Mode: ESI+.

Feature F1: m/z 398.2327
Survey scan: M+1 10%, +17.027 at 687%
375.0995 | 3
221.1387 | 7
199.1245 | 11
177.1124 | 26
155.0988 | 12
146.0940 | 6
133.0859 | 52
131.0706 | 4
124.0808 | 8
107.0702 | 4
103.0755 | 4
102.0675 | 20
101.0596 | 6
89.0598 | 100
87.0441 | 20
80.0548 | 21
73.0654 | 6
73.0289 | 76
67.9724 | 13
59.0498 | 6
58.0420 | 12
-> By mass alone: 101.0596 C5H9O2+, 89.0598 C4H9O2+, 87.0441 C4H7O2+, 73.0654 C4H9O+, 73.0289 C3H5O2+, 59.0498 C3H7O+. Retention time: 8.8 min. Collision energy 30.

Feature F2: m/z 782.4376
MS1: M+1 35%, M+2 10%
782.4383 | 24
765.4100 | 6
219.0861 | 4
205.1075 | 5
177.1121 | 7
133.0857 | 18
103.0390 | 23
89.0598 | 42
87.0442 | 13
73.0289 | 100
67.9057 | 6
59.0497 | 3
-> By mass alone: 103.0390 C4H7O3+, 89.0598 C4H9O2+, 87.0442 C4H7O2+, 73.0289 C3H5O2+. Retention time: 8.8 min. Collision energy 30.

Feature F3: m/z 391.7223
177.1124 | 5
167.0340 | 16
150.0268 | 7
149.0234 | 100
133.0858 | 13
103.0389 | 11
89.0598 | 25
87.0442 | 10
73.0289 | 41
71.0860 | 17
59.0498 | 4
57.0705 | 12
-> By mass alone: 103.0389 C4H7O3+, 89.0598 C4H9O2+, 87.0442 C4H7O2+, 73.0289 C3H5O2+, 71.0860 C5H11+, 57.0705 C4H9+. The spectrum may be mixed. Retention time: 8.8 min. Collision energy 30.

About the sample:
Instrument: Thermo Scientific Q Exactive Plus
